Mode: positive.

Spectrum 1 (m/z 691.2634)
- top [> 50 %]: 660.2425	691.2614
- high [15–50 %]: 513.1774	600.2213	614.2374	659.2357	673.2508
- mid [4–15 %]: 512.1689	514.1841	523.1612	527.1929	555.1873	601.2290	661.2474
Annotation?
Losses from the precursor: H2O to 673.2508, CH4O to 659.2357. Formula candidates: C34H43O15+, score 0.53. If right, neutral C34H42O15, [M+H]+. Assuming C34H43O15+: peaks explained: 673.2508 C34H41O14+, 659.2357 C33H39O14+, 601.2290 C31H37O12+, 555.1873 C29H31O11+, 523.1612 C21H31O15+. Observed at 97 s.

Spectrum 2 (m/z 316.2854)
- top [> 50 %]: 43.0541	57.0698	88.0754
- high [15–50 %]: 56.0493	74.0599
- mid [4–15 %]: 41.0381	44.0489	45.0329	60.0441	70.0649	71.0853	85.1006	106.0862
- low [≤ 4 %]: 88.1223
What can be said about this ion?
Ion C18H38NO3+, likely [M+H]+ of C18H37NO3; structure open. Observed at 100 s.
Annotated peaks: 41.0381 C3H5+; 43.0541 C3H7+; 44.0489 C2H6N+; 45.0329 C2H5O+; 56.0493 C3H6N+; 57.0698 C4H9+; 60.0441 C2H6NO+; 70.0649 C4H8N+; 71.0853 C5H11+; 74.0599 C3H8NO+; 85.1006 C6H13+; 88.0754 C4H10NO+; 106.0862 C4H12NO2+

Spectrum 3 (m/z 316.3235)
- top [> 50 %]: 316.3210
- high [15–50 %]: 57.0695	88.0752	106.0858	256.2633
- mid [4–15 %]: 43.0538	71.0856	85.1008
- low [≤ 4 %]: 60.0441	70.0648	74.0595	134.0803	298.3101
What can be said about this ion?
Ion C19H42NO2+, likely [M+H]+ of C19H41NO2; structure open. Class: Organonitrogen compounds. Observed at 102 s.
Annotated peaks: 43.0538 C3H7+; 57.0695 C4H9+; 60.0441 C2H6NO+; 70.0648 C4H8N+; 71.0856 C5H11+; 74.0595 C3H8NO+; 85.1008 C6H13+; 88.0752 C4H10NO+; 106.0858 C4H12NO2+; 256.2633 C16H34NO+; 316.3210 C19H42NO2+ (precursor)
Candidates for C19H41NO2 [M+H]+, with the chance of each: 2-[2-hydroxyethyl(pentadecyl)amino]ethanol, CCCCCCCCCCCCCCCN(CCO)CCO: 0.30; something else: 0.70

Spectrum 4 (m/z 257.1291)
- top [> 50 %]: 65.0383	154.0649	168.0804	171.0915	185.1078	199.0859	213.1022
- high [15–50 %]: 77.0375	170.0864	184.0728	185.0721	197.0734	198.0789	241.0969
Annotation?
Small ions: 65.0383 C5H5+. Formula candidates: C15H17N2O2+, score 0.37. Observed at 103 s.

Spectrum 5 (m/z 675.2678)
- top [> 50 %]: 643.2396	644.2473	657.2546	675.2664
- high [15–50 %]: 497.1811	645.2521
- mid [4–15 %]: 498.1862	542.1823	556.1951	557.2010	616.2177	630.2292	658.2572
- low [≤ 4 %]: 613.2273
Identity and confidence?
Losses from the precursor: H2O to 657.2546, CH4O to 643.2396. Formula candidates: C38H40N2NaO8+, score 0.65; C34H43O14+, score 0.30. If right, neutral C38H40N2O8, [M+Na]+. Assuming C38H40N2NaO8+: fragments: 657.2546 C38H38N2NaO7+, 643.2396 C37H36N2NaO7+, 557.2010 C33H30N2NaO5+, 542.1823 C31H28NO8+, 497.1811 C31H26N2NaO3+. Observed at 104 s.

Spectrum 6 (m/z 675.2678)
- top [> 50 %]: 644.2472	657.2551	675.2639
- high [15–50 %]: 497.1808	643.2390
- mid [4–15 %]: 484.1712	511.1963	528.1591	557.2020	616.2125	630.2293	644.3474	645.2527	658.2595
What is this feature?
Losses from the precursor: H2O to 657.2551, CH4O to 643.2390. Formula candidates: C32H40FN4O11+, score 0.74; C34H43O14+, score 0.16. If right, neutral C32H39FN4O11, [M+H]+. Assuming C32H40FN4O11+: assigned ions: 657.2551 C32H38FN4O10+, 643.2390 C31H36FN4O10+, 616.2125 C31H35FNO11+. Observed at 108 s.

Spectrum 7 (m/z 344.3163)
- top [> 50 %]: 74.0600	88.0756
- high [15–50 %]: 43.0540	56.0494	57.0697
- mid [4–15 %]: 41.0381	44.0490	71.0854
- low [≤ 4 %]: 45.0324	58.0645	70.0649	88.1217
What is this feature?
Ion C20H42NO3+, likely [M+H]+ of C20H41NO3; structure open. Observed at 111 s.
Annotated peaks: 41.0381 C3H5+; 43.0540 C3H7+; 44.0490 C2H6N+; 56.0494 C3H6N+; 57.0697 C4H9+; 71.0854 C5H11+; 74.0600 C3H8NO+; 88.0756 C4H10NO+

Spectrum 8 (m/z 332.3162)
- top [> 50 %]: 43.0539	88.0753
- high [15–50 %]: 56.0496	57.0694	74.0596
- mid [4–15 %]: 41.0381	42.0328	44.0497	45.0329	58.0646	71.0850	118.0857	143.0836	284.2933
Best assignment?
Ion C19H42NO3+, likely [M+H]+ of C19H41NO3; structure open. Class: Organonitrogen compounds. Observed at 111 s.
Annotated peaks: 41.0381 C3H5+; 42.0328 C2H4N+; 43.0539 C3H7+; 44.0497 C2H6N+; 45.0329 C2H5O+; 56.0496 C3H6N+; 57.0694 C4H9+; 58.0646 C3H8N+; 71.0850 C5H11+; 74.0596 C3H8NO+; 88.0753 C4H10NO+; 118.0857 C5H12NO2+; 284.2933 C18H38NO+
Candidates for C19H41NO3 [M+H]+, with the chance of each: CCCCCCCCCCCCCCC[N+]([O-])(CCO)CCO (in silico): 0.16; something else: 0.84

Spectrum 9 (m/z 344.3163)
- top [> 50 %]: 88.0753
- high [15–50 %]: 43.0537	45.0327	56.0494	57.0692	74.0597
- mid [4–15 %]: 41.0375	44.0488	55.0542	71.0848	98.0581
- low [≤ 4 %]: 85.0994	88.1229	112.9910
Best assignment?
Ion C20H42NO3+, likely [M+H]+ of C20H41NO3; structure open. Observed at 115 s.
Annotated peaks: 41.0375 C3H5+; 43.0537 C3H7+; 44.0488 C2H6N+; 45.0327 C2H5O+; 55.0542 C4H7+; 56.0494 C3H6N+; 57.0692 C4H9+; 71.0848 C5H11+; 74.0597 C3H8NO+; 88.0753 C4H10NO+

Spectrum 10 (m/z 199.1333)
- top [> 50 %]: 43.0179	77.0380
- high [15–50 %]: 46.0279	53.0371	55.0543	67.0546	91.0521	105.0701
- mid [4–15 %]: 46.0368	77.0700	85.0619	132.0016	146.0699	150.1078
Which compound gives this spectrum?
Best ion formula, uncertain: C11H19O3+. Observed at 116 s.
Annotated peaks: 43.0179 C2H3O+; 55.0543 C4H7+; 67.0546 C5H7+; 77.0380 C6H5+; 105.0701 C8H9+

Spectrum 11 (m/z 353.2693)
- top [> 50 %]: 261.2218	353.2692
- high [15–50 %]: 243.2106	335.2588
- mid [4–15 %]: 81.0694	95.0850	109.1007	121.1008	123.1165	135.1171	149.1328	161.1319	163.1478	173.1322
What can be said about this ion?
A weak lead: MG 18:3, C21H36O4, [M+H]+. Observed at 120 s.
Annotated peaks: 81.0694 C6H9+; 95.0850 C7H11+; 109.1007 C8H13+; 121.1008 C9H13+; 123.1165 C9H15+; 135.1171 C10H15+; 149.1328 C11H17+; 161.1319 C12H17+; 163.1478 C12H19+; 173.1322 C13H17+; 243.2106 C18H27+; 261.2218 C18H29O+; 335.2588 C21H35O3+; 353.2692 C21H37O4+ (precursor)

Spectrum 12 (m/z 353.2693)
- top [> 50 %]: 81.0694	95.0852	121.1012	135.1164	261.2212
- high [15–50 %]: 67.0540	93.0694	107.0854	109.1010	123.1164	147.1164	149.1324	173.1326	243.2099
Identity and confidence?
A weak lead: MG 18:3, C21H36O4, [M+H]+. Observed at 120 s.
Annotated peaks: 67.0540 C5H7+; 81.0694 C6H9+; 93.0694 C7H9+; 95.0852 C7H11+; 107.0854 C8H11+; 109.1010 C8H13+; 121.1012 C9H13+; 123.1164 C9H15+; 135.1164 C10H15+; 147.1164 C11H15+; 149.1324 C11H17+; 173.1326 C13H17+; 243.2099 C18H27+; 261.2212 C18H29O+

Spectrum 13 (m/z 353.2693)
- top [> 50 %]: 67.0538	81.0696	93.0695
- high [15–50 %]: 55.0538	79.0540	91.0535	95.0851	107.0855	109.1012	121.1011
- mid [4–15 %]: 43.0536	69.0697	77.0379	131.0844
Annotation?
Likely the lipid MG 18:3 (C21H36O4, [M+H]+). Observed at 120 s.
Annotated peaks: 43.0536 C3H7+; 55.0538 C4H7+; 67.0538 C5H7+; 69.0697 C5H9+; 77.0379 C6H5+; 79.0540 C6H7+; 81.0696 C6H9+; 91.0535 C7H7+; 93.0695 C7H9+; 95.0851 C7H11+; 107.0855 C8H11+; 109.1012 C8H13+; 121.1011 C9H13+; 131.0844 C10H11+

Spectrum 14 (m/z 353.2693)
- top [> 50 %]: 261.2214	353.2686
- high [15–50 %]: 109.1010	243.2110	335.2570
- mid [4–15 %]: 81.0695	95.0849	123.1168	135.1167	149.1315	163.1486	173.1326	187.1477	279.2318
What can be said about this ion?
A weak lead: MG 18:3, C21H36O4, [M+H]+. Observed at 122 s.
Annotated peaks: 81.0695 C6H9+; 95.0849 C7H11+; 109.1010 C8H13+; 123.1168 C9H15+; 135.1167 C10H15+; 149.1315 C11H17+; 163.1486 C12H19+; 173.1326 C13H17+; 187.1477 C14H19+; 243.2110 C18H27+; 261.2214 C18H29O+; 279.2318 C18H31O2+; 335.2570 C21H35O3+; 353.2686 C21H37O4+ (precursor)

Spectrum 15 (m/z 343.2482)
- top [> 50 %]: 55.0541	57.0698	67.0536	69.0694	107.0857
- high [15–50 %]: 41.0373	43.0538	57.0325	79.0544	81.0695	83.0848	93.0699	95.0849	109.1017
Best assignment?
Ion C19H35O5+, likely [M+H]+ of C19H34O5; structure open. A better scan would help confirm this. Observed at 126 s.
Annotated peaks: 41.0373 C3H5+; 43.0538 C3H7+; 55.0541 C4H7+; 57.0325 C3H5O+; 57.0698 C4H9+; 67.0536 C5H7+; 69.0694 C5H9+; 79.0544 C6H7+; 81.0695 C6H9+; 83.0848 C6H11+; 93.0699 C7H9+; 95.0849 C7H11+; 107.0857 C8H11+; 109.1017 C8H13+

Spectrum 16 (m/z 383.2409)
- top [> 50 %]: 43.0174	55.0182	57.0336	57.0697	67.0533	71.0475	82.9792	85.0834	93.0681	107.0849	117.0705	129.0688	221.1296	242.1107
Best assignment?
Small ions: 117.0705 C9H9+, 107.0849 C8H11+, 57.0697 C4H9+, 57.0336 C3H5O+, 55.0182 C3H3O+, 43.0174 C2H3O+. Observed at 127 s.

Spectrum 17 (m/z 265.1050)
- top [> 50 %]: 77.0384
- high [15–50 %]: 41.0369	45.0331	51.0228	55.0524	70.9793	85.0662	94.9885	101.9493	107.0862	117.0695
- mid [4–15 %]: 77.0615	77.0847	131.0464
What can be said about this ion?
Best ion formula, uncertain: C12H18NaO5+. A better scan would help confirm this. Observed at 127 s.
Annotated peaks: 45.0331 C2H5O+; 51.0228 C4H3+; 77.0384 C6H5+; 107.0862 C8H11+; 117.0695 C9H9+; 131.0464 C7H8NaO+

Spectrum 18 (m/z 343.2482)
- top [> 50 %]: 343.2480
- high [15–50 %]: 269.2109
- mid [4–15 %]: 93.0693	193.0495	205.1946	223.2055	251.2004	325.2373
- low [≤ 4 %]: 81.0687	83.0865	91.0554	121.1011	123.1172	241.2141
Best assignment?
Ion C19H35O5+, likely [M+H]+ of C19H34O5; structure open. A better scan would help confirm this. Observed at 127 s.
Annotated peaks: 81.0687 C6H9+; 93.0693 C7H9+; 121.1011 C9H13+; 123.1172 C9H15+; 205.1946 C15H25+; 223.2055 C15H27O+; 241.2141 C15H29O2+; 251.2004 C16H27O2+; 269.2109 C16H29O3+; 325.2373 C19H33O4+; 343.2480 C19H35O5+ (precursor)

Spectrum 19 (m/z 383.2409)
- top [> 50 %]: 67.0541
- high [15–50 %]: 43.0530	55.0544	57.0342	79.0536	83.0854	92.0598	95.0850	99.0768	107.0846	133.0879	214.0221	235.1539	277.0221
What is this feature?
A weak lead: MG 16:1;O2, C19H36O6, [M+Na]+. This ion alone may not settle the call. Observed at 128 s.
Annotated peaks: 43.0530 C3H7+; 55.0544 C4H7+; 57.0342 C3H5O+; 67.0541 C5H7+; 79.0536 C6H7+; 83.0854 C6H11+; 95.0850 C7H11+; 107.0846 C8H11+; 235.1539 C11H23O5+

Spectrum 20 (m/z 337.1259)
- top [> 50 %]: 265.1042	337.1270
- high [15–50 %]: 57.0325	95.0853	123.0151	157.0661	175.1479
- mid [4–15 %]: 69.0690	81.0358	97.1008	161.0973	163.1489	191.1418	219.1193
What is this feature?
Best ion formula, uncertain: C15H22NaO7+. Observed at 128 s.
Annotated peaks: 57.0325 C3H5O+; 69.0690 C5H9+; 95.0853 C7H11+; 97.1008 C7H13+; 175.1479 C13H19+; 191.1418 C13H19O+; 265.1042 C12H18NaO5+; 337.1270 C15H22NaO7+ (precursor)
Candidates for C15H22O7 [M+Na]+, with the chance of each: C=CC(=O)OC(CCCC)(CCC(=O)O)C(=O)OCC1CO1: 0.05; C=CC(=O)OC(CCCCC)(CC(=O)O)C(=O)OCC1CO1: 0.04; C=CC(=O)OC(CCCC)(C(=O)OCC1CO1)C(C)C(=O)O: 0.04; C=CC(=O)OCCC(C)(CCCC(=O)O)C(=O)OCC1CO1: 0.03; C=CC(=O)OC(CCC)(CCCC(=O)O)C(=O)OCC1CO1: 0.03; something else: 0.81

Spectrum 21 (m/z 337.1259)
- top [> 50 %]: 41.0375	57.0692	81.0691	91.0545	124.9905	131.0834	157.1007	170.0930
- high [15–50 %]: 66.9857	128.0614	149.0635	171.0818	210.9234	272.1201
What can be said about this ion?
Ion C15H22NaO7+, likely [M+Na]+ of C15H22O7; structure open. A better scan would help confirm this. Observed at 128 s.
Annotated peaks: 41.0375 C3H5+; 57.0692 C4H9+; 81.0691 C6H9+; 91.0545 C7H7+; 128.0614 C10H8+•; 157.1007 C12H13+

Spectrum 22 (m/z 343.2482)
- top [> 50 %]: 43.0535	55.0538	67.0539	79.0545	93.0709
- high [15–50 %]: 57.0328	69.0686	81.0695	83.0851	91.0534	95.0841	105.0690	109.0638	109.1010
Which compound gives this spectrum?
Ion formula C19H35O5+; adduct and structure open. A better scan would help confirm this. Observed at 129 s.
Annotated peaks: 43.0535 C3H7+; 55.0538 C4H7+; 57.0328 C3H5O+; 67.0539 C5H7+; 69.0686 C5H9+; 79.0545 C6H7+; 81.0695 C6H9+; 83.0851 C6H11+; 91.0534 C7H7+; 95.0841 C7H11+; 105.0690 C8H9+; 109.0638 C7H9O+; 109.1010 C8H13+

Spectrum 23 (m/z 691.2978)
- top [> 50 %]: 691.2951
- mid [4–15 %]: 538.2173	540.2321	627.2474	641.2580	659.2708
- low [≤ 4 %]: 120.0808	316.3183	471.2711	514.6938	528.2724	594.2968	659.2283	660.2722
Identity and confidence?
Ion C36H43N4O10+, likely [M+H]+ of C36H42N4O10; structure open. A better scan would help confirm this. Observed at 130 s.
Annotated peaks: 120.0808 C8H10N+; 540.2321 C28H34N3O8+; 627.2474 C34H35N4O8+; 641.2580 C35H37N4O8+; 659.2708 C35H39N4O9+; 691.2951 C36H43N4O10+ (precursor)
Candidates for C36H42N4O10 [M+H]+, with the chance of each: COC(=O)CCC1C(=C2c3[nH]c(Cc4[nH]c(C=O)c(C)c4CCO)c(C)c3C(=O)C2C(=O)OC)N=C(C=C2NC(=O)C(C(O)CO)=C2C)C1C (in silico): 0.12; something else: 0.88

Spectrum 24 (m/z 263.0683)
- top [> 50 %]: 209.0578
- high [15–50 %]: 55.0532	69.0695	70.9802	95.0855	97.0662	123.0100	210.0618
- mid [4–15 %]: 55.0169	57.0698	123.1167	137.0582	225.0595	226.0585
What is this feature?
Best ion formula, uncertain: C15H12NaO3+. A better scan would help confirm this. Observed at 133 s.

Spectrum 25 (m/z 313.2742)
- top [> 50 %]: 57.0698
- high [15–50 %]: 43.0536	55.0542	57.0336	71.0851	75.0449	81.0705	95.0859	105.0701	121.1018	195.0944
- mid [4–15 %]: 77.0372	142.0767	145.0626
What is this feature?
Ion C19H37O3+, likely [M+H]+ of C19H36O3; structure open. Observed at 141 s.
Annotated peaks: 43.0536 C3H7+; 55.0542 C4H7+; 57.0336 C3H5O+; 57.0698 C4H9+; 71.0851 C5H11+; 75.0449 C3H7O2+; 77.0372 C6H5+; 81.0705 C6H9+; 95.0859 C7H11+; 105.0701 C8H9+; 121.1018 C9H13+

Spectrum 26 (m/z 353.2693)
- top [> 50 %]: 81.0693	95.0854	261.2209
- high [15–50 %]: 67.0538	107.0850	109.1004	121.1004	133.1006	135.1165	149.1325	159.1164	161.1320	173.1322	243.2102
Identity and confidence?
A weak lead: MG 18:3, C21H36O4, [M+H]+. Observed at 144 s.
Annotated peaks: 67.0538 C5H7+; 81.0693 C6H9+; 95.0854 C7H11+; 107.0850 C8H11+; 109.1004 C8H13+; 121.1004 C9H13+; 133.1006 C10H13+; 135.1165 C10H15+; 149.1325 C11H17+; 159.1164 C12H15+; 161.1320 C12H17+; 173.1322 C13H17+; 243.2102 C18H27+; 261.2209 C18H29O+

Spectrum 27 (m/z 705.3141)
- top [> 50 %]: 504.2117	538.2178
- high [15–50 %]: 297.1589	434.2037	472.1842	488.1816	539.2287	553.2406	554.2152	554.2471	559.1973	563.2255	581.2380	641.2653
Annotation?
Formula candidates: C38H49N4O5S2+, score 0.25. Observed at 145 s.

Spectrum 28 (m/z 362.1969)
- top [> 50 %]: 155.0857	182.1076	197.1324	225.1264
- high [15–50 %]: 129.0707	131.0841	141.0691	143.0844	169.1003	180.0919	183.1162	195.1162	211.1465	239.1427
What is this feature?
Probably not a sample metabolite as such: calcium adduct ion, CaC16H34O6+. Observed at 147 s.

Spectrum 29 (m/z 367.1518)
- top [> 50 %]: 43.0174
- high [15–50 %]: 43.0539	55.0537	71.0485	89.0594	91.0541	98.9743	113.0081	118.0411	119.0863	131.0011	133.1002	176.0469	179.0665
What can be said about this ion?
Best ion formula, uncertain: C20H24NaO5+. Observed at 148 s.
Annotated peaks: 43.0174 C2H3O+; 43.0539 C3H7+; 55.0537 C4H7+; 71.0485 C4H7O+; 91.0541 C7H7+; 118.0411 C8H6O+•; 119.0863 C9H11+; 133.1002 C10H13+; 176.0469 C10H8O3+•; 179.0665 C8H12NaO3+

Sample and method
Sample origin: Thapsia garganica
Preparation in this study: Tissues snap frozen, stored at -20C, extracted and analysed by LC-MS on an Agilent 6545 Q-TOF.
Data set: Thapsia Chemical Defense
Repository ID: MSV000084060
